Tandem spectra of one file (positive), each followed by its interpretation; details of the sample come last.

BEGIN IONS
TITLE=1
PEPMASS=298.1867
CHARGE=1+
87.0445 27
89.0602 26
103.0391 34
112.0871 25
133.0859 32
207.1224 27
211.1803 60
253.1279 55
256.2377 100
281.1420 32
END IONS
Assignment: Tentative composition C12H28NO7+. This scan alone may not settle the call. Retention 67 s.

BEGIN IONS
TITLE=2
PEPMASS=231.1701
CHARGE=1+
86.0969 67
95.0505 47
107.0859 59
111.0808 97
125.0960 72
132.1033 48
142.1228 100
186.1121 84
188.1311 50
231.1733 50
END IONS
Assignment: The ion is C11H23N2O3+. This scan alone may not settle the call. Retention 75 s.

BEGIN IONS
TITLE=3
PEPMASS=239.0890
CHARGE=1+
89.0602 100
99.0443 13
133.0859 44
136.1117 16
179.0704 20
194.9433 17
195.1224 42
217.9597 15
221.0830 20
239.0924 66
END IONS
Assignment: By mass alone: 133.0859 C6H13O3+, 99.0443 C5H7O2+, 89.0602 C4H9O2+. Commonly read as 133.0859 (polyethylene glycol unit), 89.0602 (polyethylene glycol unit), though other structures fit. Retention 70 s.

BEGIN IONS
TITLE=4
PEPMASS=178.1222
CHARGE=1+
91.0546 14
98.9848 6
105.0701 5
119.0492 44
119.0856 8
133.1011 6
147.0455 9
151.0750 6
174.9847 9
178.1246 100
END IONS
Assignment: Mass differences fit CH3NO to 133.1011, C3H9N to 119.0492. By mass alone: 133.1011 C10H13+, 119.0856 C9H11+, 105.0701 C8H9+, 91.0546 C7H7+. Commonly read as 91.0546 (benzyl or tropylium), though other structures fit. Formula candidates: C11H16NO+ 0.35. Retention 69 s.

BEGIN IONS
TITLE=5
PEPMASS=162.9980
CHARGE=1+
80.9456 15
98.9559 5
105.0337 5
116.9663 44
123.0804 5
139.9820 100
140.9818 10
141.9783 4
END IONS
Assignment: Likely inorganic or metal-containing ion. Retention 72 s.

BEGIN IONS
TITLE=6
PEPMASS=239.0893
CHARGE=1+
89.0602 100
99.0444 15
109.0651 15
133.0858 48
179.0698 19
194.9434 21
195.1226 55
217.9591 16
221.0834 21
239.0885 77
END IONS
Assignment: Tentative composition C10H16NaO5+. This scan alone may not settle the call. Retention 77 s.

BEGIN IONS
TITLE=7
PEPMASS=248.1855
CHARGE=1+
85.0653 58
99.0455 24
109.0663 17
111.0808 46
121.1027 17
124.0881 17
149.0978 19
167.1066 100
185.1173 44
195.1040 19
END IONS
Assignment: Likely formula C12H22O4 ([M+NH4]+, ion C12H26NO4+). Retention 78 s.
Annotated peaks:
- 85.0653: C5H9O+
- 111.0808: C7H11O+
- 167.1066: C10H15O2+
- 185.1173: C10H17O3+

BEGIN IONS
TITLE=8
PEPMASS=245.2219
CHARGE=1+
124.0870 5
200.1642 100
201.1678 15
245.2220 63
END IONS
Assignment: Tentative composition C13H29N2O2+. Retention 74 s.
Annotated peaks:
- 200.1642: C11H22NO2+
- 245.2220: C13H29N2O2+ precursor

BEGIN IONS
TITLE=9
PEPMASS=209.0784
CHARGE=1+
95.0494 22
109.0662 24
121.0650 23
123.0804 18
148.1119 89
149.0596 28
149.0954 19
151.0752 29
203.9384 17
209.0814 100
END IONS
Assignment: By mass alone: 123.0804 C8H11O+, 95.0494 C6H7O+. Retention 75 s.

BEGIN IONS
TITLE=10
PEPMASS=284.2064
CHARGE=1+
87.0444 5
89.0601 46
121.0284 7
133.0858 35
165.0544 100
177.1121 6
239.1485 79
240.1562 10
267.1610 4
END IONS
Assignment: Likely formula C12H26O6 ([M+NH4]+, ion C12H30NO6+). Class: Organooxygen compounds. Retention 67 s.
Annotated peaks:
- 87.0444: C4H7O2+
- 89.0601: C4H9O2+
- 133.0858: C6H13O3+
- 239.1485: C10H23O6+
Candidates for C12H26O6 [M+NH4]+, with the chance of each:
- 3,6,9,12,15-Pentaoxaheptadecan-1-ol, CCOCCOCCOCCOCCOCCO: 54%
- not listed: 46%

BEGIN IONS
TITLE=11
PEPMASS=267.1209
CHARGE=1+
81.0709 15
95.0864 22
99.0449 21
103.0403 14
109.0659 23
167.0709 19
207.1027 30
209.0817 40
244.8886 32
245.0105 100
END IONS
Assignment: Unassigned. Retention 72 s.

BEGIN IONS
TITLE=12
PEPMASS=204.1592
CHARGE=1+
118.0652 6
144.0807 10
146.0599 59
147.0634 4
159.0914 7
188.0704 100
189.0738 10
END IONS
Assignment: Tentative composition C10H22NO3+. This spectrum alone may not be enough to confirm it. Some main peaks are unassigned, so the spectrum may be mixed. Retention 71 s.

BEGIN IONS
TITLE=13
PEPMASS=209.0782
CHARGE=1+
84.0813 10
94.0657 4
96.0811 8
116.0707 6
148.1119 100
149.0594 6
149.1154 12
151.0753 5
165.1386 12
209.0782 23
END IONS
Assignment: By mass alone: 116.0707 C5H10NO2+. Retention 69 s.

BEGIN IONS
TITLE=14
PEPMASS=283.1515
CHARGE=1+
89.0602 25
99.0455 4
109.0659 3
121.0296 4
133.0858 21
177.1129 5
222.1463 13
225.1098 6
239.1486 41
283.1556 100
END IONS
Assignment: By mass alone: 133.0858 C6H13O3+, 89.0602 C4H9O2+. Commonly read as 133.0858 (polyethylene glycol unit), 89.0602 (polyethylene glycol unit), though other structures fit. Retention 70 s.

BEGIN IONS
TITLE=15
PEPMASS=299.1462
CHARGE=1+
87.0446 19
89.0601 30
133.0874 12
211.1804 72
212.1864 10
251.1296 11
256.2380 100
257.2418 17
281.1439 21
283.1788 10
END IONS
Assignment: By mass alone: 89.0601 C4H9O2+, 87.0446 C4H7O2+. Commonly read as 89.0601 (polyethylene glycol unit), though other structures fit. Retention 76 s.

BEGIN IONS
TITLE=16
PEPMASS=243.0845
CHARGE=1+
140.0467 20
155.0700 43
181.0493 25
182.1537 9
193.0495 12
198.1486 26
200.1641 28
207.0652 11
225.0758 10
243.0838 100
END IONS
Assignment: By mass alone: 155.0700 C8H11O3+. Retention 65 s.

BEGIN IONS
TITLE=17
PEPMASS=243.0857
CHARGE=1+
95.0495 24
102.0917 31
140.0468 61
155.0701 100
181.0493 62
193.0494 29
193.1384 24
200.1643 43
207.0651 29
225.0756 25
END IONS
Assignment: [M+H]+ of C11H14O6; a weak lead is 2,3-dihydroxy-1-(4-hydroxy-3,5-dimethoxyphenyl)propan-1-one, COc1cc(C(=O)C(O)CO)cc(OC)c1O or something close to it. Retention 79 s.
Annotated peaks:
- 95.0495: C6H7O+
- 140.0468: C7H8O3+•
- 155.0701: C8H11O3+
- 181.0493: C9H9O4+
- 193.0494: C10H9O4+
- 207.0651: C11H11O4+
- 225.0756: C11H13O5+
Candidates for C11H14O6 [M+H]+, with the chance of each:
- 2,3-dihydroxy-1-(4-hydroxy-3,5-dimethoxyphenyl)propan-1-one, COc1cc(C(=O)C(O)CO)cc(OC)c1O: 41%
- methyl 2-hydroxy-2-(4-hydroxy-3,5-dimethoxyphenyl)acetate, COC(=O)C(O)c1cc(OC)c(O)c(OC)c1: 4%
- not listed: 55%

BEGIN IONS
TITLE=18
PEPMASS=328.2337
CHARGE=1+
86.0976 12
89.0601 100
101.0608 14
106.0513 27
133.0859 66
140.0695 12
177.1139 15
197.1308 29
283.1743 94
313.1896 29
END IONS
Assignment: Likely formula C14H30O7 ([M+NH4]+, ion C14H34NO7+). This scan alone may not settle the call. Retention 76 s.
Annotated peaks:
- 89.0601: C4H9O2+
- 133.0859: C6H13O3+
- 177.1139: C11H15NO+•
- 283.1743: C12H27O7+
Candidates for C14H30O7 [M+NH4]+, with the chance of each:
- CCOCCOCCOCCOCCOCCOCCO: 27%
- CCC(O)COCCOCCOCCOCCOCCO: 3%
- not listed: 70%

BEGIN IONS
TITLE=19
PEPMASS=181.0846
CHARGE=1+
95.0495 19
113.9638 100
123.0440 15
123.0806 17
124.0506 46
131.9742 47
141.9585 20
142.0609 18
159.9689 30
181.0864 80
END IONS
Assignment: By mass alone: 142.0609 C5H8N3O2+, 124.0506 C5H6N3O+, 123.0806 C8H11O+, 123.0440 C7H7O2+, 95.0495 C6H7O+. Retention 68 s.

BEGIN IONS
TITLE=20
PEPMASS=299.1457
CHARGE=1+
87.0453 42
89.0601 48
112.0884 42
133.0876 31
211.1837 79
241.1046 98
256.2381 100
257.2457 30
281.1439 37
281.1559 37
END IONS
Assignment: By mass alone: 89.0601 C4H9O2+. Commonly read as 89.0601 (polyethylene glycol unit), though other structures fit. Retention 64 s.

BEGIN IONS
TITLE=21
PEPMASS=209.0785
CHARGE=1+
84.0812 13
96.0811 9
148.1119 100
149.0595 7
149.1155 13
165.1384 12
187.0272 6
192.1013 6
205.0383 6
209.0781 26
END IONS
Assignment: No confident match or formula. Retention 63 s.

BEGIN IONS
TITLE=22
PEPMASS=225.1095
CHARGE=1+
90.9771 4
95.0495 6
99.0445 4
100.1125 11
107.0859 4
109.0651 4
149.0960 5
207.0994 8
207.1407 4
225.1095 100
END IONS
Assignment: Tentative composition C10H18NaO4+. Retention 75 s.

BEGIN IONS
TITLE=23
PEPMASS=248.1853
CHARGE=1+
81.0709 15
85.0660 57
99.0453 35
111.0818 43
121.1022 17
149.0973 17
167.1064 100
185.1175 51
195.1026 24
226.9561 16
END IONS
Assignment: Tentative composition C12H26NO4+. This scan alone may not settle the call. Retention 73 s.

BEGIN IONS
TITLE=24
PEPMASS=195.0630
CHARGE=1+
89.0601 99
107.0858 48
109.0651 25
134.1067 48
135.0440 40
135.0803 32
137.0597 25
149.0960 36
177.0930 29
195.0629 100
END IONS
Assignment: By mass alone: 109.0651 C7H9O+, 89.0601 C4H9O2+. Commonly read as 89.0601 (polyethylene glycol unit), though other structures fit. Retention 75 s.

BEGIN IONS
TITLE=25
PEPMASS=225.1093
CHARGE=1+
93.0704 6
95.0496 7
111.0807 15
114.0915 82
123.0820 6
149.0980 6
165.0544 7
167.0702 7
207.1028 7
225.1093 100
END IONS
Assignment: Tentative composition C10H18NaO4+. This scan alone may not settle the call. Retention 63 s.

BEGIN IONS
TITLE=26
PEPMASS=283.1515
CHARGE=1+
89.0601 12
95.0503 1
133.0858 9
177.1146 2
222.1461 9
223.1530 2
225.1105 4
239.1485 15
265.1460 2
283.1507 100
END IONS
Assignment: Tentative composition C13H24NaO5+. This spectrum alone may not be enough to confirm it. Retention 76 s.
Annotated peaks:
- 89.0601: C4H9O2+
- 133.0858: C6H13O3+
- 225.1105: C10H18NaO4+
- 283.1507: C13H24NaO5+ precursor

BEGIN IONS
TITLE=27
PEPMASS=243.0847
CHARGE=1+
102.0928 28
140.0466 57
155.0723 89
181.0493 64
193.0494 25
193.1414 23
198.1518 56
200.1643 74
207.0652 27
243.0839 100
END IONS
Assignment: No annotation. Retention 70 s.

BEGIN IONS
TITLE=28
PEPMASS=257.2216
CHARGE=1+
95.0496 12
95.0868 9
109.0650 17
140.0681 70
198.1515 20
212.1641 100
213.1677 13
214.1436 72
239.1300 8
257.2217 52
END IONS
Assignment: Tentative composition C14H29N2O2+. This spectrum alone may not be enough to confirm it. Retention 77 s.

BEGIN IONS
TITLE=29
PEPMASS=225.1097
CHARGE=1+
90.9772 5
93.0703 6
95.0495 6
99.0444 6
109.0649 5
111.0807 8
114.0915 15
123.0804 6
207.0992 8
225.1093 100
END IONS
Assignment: Tentative composition C10H18NaO4+. Retention 69 s.

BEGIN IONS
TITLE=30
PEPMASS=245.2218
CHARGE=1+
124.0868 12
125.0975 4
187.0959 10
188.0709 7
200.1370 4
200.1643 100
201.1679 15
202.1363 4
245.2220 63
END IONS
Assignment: Likely formula C13H28N2O2 ([M+H]+, ion C13H29N2O2+). Retention 68 s.
Annotated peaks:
- 200.1643: C11H22NO2+
- 245.2220: C13H29N2O2+ precursor
Candidates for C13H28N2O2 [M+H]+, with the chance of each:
- CN(C)CCCNC(=O)CCCCCCCO (in silico): 10%
- not listed: 90%

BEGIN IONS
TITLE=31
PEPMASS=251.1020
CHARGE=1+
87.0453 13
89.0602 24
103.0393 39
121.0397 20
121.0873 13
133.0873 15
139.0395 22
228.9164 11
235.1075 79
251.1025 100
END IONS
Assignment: By mass alone: 139.0395 C7H7O3+, 103.0393 C4H7O3+, 89.0602 C4H9O2+. Commonly read as 89.0602 (polyethylene glycol unit), though other structures fit. Formula candidates: C12H15N2O4+ 0.48. Retention 65 s.

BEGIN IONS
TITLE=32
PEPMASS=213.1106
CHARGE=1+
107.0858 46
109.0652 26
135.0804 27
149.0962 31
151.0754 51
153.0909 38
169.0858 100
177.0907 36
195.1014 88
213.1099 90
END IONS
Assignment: Mass differences fit H2O to 195.1014, 2 H2O to 177.0907, C2H4O2 to 153.0909. By mass alone: 149.0962 C10H13O+, 135.0804 C9H11O+, 109.0652 C7H9O+, 107.0858 C8H11+. Retention 79 s.

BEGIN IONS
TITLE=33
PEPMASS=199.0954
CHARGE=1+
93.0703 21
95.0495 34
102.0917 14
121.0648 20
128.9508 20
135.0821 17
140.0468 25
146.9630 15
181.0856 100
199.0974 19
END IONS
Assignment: Likely formula C10H14O4 ([M+H]+, ion C10H15O4+). Retention 73 s.
Annotated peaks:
- 93.0703: C7H9+
- 95.0495: C6H7O+
- 121.0648: C8H9O+
- 140.0468: C7H8O3+•
- 181.0856: C10H13O3+
- 199.0974: C10H15O4+ precursor

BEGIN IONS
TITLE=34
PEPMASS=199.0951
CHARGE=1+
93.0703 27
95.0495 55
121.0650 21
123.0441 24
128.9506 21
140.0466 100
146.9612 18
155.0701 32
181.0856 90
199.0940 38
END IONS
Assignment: Mass differences fit H2O to 181.0856. By mass alone: 155.0701 C8H11O3+, 123.0441 C7H7O2+, 121.0650 C8H9O+, 95.0495 C6H7O+, 93.0703 C7H9+. Retention 67 s.

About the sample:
Source given for the study: environmental samples
Mass spectrometer: Q Exactive
Study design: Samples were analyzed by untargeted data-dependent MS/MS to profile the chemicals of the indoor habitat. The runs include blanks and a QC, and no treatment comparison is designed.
Material: surface swab
Extract: 50% ethanol swab
Setting: roommates apartment
Study: MS Human Habitat Group 4
Keywords: Room, floor, furniture, environment
